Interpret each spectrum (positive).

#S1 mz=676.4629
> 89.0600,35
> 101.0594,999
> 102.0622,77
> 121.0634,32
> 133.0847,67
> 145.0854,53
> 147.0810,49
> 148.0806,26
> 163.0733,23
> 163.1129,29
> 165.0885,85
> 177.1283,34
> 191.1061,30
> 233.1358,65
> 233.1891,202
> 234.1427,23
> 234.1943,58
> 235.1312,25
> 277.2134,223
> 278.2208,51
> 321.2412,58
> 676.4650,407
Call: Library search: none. No confident formula. Low-mass fragments fit 145.0854 C7H13O3+, 101.0594 C5H9O2+. Retention 7.4 min.

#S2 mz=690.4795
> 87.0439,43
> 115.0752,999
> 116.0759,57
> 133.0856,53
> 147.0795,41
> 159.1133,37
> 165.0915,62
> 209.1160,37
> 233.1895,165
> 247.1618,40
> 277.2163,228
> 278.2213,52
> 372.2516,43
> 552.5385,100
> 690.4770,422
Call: [M+NH4]+ of C36H64O11; best candidate, uncertain: CCCCCCCCc1ccc(OCCOCCOCCOCCOCCOCCOCCOCCOCCOC(=O)CCC)cc1. Retention 7.7 min.
Peak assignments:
87.0439: C4H7O2+
115.0752: C6H11O2+
133.0856: C6H13O3+
147.0795: C10H11O+
165.0915: C10H13O2+
233.1895: C16H25O+
277.2163: C18H29O2+
372.2516: C23H34NO3+
690.4770: C36H68NO11+ (precursor)
Possible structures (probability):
0.60 CCCCCCCCc1ccc(OCCOCCOCCOCCOCCOCCOCCOCCOCCOC(=O)CCC)cc1 as [M+NH4]+
0.06 C=COCCOCCOCCOCCOCCOCCOCCOCCOCCOCCOc1ccc(CCCCCCCC)cc1 as [M+NH4]+
0.05 CCCCCCCCc1ccc(OCCOCCOCCOCCOCCOCCOCCOCCOCCOCCOCCN)cc1 as [M+H]+
0.29 other

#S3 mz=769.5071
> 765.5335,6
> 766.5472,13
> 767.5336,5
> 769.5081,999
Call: Ion formula probably C40H74NaO12+. This ion alone may not settle the call. Retention 7.7 min.

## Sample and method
Organism: Homo sapiens
Acquired on: maXis
Preparation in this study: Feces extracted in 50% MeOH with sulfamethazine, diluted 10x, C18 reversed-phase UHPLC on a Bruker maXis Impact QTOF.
Sample: extract: 50% methanol; method: C18 RP-UHPLC, Bruker maXis Impact; clinical group: HIV infection with opioid and methamphetamine addiction; material: feces; treatment: with buffer
Project: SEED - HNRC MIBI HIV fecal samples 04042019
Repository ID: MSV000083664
